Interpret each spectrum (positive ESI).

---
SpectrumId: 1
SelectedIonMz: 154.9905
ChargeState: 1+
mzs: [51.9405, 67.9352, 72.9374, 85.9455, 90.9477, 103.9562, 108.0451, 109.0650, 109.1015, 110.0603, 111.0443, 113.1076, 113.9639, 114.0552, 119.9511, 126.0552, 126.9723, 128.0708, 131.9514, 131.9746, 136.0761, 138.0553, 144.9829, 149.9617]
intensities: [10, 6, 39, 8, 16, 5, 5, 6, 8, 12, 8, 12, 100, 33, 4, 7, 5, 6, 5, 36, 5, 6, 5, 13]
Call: Probably not a sample metabolite as such: iron adduct ion, FeC4H7N2O+. (p = 0.97). Observed at 3.0 min.

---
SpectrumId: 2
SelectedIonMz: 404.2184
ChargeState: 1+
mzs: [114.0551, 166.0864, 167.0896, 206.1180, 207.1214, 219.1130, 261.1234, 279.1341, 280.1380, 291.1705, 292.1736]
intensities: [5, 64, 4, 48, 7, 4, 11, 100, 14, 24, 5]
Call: Ranked ion formulas (unconfirmed): C21H30N3O5+ (70% of fragment height). Top candidate: [M+H]+ of C21H29N3O5. Assuming C21H30N3O5+: fragments: 291.1705 C16H23N2O3+, 279.1341 C14H19N2O4+, 261.1234 C14H17N2O3+, 219.1130 C12H15N2O2+, 206.1180 C12H16NO2+, 166.0864 C9H12NO2+, 114.0551 C5H8NO2+. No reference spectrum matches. Observed at 3.0 min.

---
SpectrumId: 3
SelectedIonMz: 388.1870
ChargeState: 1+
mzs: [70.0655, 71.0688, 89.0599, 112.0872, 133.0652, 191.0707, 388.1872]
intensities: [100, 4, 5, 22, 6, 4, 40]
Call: Ranked ion formulas (unconfirmed): C20H26N3O5+ (58% of fragment height). Top candidate: [M+H]+ of C20H25N3O5. Assuming C20H26N3O5+: fragment formulas: 191.0707 C11H11O3+, 133.0652 C9H9O+, 112.0872 C5H10N3+, 70.0655 C4H8N+. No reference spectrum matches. Observed at 3.0 min.

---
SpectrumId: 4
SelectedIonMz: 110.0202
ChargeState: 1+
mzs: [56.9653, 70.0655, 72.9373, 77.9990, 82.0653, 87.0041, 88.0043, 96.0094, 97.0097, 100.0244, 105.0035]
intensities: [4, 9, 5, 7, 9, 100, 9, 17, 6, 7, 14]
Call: Probably not a sample metabolite as such: magnesium adduct ion, MgC2H4N3O+. (p = 0.91). Observed at 3.1 min.

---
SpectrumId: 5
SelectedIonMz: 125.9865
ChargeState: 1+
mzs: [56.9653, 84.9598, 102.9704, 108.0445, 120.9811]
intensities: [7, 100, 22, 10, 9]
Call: Probably not a sample metabolite as such: calcium adduct ion, CaC3H4NO2+. (p = 0.65). Observed at 3.1 min.

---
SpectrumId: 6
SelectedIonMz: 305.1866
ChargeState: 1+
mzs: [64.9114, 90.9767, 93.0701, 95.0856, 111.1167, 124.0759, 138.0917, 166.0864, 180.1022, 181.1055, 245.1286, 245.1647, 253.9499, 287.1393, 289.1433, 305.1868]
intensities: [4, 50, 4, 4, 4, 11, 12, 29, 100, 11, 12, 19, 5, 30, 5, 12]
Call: Best ion formula, uncertain: C17H25N2O3+. (p = 0.61). Observed at 3.1 min.
Assigned peaks: 305.1868 = C17H25N2O3+ (precursor); 245.1647 = C15H21N2O+ loss of C2H4O2; 245.1286 = C14H17N2O2+ loss of C3H8O; 180.1022 = C10H14NO2+; 166.0864 = C9H12NO2+; 138.0917 = C8H12NO+; 124.0759 = C7H10NO+; 111.1167 = C8H15+; 95.0856 = C7H11+; 93.0701 = C7H9+

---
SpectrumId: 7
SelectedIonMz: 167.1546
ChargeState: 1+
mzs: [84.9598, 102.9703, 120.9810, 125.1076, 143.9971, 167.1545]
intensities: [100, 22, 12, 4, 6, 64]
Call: Best ion formula, uncertain: C10H19N2+. This spectrum alone may not be enough to confirm it. Some main peaks are unassigned, so the spectrum may be mixed. Observed at 3.1 min.

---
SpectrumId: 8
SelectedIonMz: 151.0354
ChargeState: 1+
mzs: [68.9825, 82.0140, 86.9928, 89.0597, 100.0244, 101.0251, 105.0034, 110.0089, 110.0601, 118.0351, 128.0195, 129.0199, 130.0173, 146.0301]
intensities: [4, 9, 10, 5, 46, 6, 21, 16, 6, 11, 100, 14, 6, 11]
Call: Probably not a sample metabolite as such: magnesium adduct ion, MgC5H7N2O2+. (p = 0.79). Observed at 3.1 min.

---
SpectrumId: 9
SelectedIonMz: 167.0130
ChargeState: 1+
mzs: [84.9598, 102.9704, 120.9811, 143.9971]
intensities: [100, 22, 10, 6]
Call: Likely inorganic or metal-containing ion. (p = 0.80). Observed at 3.1 min.

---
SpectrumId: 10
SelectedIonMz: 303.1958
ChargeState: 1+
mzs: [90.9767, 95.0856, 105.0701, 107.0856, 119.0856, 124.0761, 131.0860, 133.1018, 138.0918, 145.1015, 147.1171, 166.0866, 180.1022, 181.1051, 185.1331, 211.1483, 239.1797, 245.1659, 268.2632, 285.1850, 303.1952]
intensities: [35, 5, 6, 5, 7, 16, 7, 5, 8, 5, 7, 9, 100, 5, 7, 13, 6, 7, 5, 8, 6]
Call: The ion is C19H27O3+. This scan alone may not settle the call. Some main peaks are unassigned, so the spectrum may be mixed. Observed at 3.1 min.

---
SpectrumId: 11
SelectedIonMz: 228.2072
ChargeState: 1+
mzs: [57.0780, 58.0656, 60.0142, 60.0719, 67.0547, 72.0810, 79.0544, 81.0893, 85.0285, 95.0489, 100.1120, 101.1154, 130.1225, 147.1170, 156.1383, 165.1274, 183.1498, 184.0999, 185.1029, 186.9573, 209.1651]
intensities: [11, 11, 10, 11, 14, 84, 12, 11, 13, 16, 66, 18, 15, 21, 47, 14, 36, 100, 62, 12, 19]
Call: Precursor loses C2H7N to 183.1498. Fragments with one fitting formula: 156.1383 C9H18NO+, 130.1225 C7H16NO+, 100.1120 C6H14N+, 72.0810 C4H10N+, 67.0547 C5H7+, 58.0656 C3H8N+. No confident formula. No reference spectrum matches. Observed at 3.2 min.

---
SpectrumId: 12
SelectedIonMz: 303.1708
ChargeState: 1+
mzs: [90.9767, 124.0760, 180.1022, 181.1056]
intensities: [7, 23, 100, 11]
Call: Best ion formula, uncertain: C17H23N2O3+. (p = 0.53). Observed at 3.2 min.
Assigned peaks: 180.1022 = C10H14NO2+; 124.0760 = C7H10NO+

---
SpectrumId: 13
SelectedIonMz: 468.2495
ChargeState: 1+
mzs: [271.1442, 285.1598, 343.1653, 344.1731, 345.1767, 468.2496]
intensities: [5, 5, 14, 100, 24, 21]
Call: Best ion formula, uncertain: C26H34N3O5+. This scan alone may not settle the call. (p = 0.76). Observed at 3.2 min.
Assigned peaks: 468.2496 = C26H34N3O5+ (precursor); 344.1731 = C19H24N2O4+•; 343.1653 = C19H23N2O4+; 285.1598 = C17H21N2O2+; 271.1442 = C16H19N2O2+

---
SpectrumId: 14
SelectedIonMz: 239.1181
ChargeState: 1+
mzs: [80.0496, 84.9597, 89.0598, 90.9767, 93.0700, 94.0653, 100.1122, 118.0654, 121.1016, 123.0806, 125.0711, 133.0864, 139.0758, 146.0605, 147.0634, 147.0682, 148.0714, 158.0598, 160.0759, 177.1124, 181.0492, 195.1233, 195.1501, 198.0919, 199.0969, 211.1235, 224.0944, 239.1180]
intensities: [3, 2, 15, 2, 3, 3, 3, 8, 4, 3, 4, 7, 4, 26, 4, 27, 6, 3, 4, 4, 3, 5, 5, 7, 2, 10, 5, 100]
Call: Probably not a sample metabolite as such: calcium adduct ion, CaC9H19N4O+. (p = 0.51). Observed at 3.2 min.

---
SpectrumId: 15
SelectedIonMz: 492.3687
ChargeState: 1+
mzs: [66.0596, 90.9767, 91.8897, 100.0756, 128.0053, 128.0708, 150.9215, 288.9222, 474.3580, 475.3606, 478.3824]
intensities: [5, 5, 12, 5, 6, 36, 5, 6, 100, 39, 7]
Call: Best ion formula, uncertain: C29H50NO5+. This scan alone may not settle the call. (p = 0.75). Observed at 3.2 min.
Assigned peaks: 474.3580 = C29H48NO4+ loss of H2O; 128.0708 = C6H10NO2+; 100.0756 = C5H10NO+

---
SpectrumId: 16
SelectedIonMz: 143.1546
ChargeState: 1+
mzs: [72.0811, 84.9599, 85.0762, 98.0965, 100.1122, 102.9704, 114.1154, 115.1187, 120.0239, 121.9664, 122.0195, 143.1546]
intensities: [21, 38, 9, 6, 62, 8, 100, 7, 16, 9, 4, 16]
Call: Ion C8H19N2+, likely [M+H]+ of C8H18N2; structure open. (p = 0.74). Observed at 3.2 min.
Assigned peaks: 143.1546 = C8H19N2+ (precursor); 100.1122 = C6H14N+ loss of C2H5N; 98.0965 = C6H12N+ loss of C2H7N; 85.0762 = C4H9N2+ loss of C4H10; 72.0811 = C4H10N+ loss of C4H9N

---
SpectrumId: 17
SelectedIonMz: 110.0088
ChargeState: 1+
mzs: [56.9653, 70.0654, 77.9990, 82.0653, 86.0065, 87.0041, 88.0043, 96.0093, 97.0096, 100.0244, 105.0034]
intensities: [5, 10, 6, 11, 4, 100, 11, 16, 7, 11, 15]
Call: Probably not a sample metabolite as such: magnesium adduct ion, MgC3H4NO2+. (p = 0.94). Observed at 3.2 min.

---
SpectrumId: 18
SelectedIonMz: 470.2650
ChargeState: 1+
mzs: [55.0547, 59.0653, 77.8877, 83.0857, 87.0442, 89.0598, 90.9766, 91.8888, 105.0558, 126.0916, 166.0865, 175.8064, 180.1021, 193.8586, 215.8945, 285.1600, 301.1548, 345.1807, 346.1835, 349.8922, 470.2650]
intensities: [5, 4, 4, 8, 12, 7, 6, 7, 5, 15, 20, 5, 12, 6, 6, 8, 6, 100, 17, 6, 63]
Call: Best ion formula, uncertain: C26H36N3O5+. May be an in-source fragment. (p = 0.84). Observed at 3.3 min.
Assigned peaks: 470.2650 = C26H36N3O5+ (precursor); 345.1807 = C19H25N2O4+; 301.1548 = C17H21N2O3+; 285.1600 = C17H21N2O2+; 180.1021 = C10H14NO2+; 166.0865 = C9H12NO2+; 126.0916 = C7H12NO+; 105.0558 = C4H9O3+; 87.0442 = C4H7O2+; 83.0857 = C6H11+; 55.0547 = C4H7+

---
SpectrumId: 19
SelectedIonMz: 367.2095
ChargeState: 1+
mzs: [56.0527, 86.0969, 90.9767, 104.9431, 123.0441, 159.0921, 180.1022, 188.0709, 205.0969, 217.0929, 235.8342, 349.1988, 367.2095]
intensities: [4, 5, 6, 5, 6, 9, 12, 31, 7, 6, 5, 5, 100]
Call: Precursor loses H2O to 349.1988. Ranked ion formulas (unconfirmed): C16H27N6O4+ (73% of fragment height). Top candidate: [M+H]+ of C16H26N6O4. Assuming C16H27N6O4+: assigned ions: 349.1988 C16H25N6O3+, 217.0929 C7H13N4O4+, 205.0969 C11H13N2O2+, 188.0709 C11H10NO2+, 180.1022 C10H14NO2+, 159.0921 C10H11N2+, 123.0441 C7H7O2+, 86.0969 C5H12N+. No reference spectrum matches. Observed at 3.3 min.

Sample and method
Source: Homo sapiens
Instrument: Q Exactive
Preparation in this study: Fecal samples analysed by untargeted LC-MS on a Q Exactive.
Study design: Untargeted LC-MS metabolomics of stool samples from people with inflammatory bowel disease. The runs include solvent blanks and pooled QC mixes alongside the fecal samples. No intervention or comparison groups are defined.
Material: feces
Clinical group: inflammatory bowel disease
Dataset: IBD Stool Samples Metabolomics
Repository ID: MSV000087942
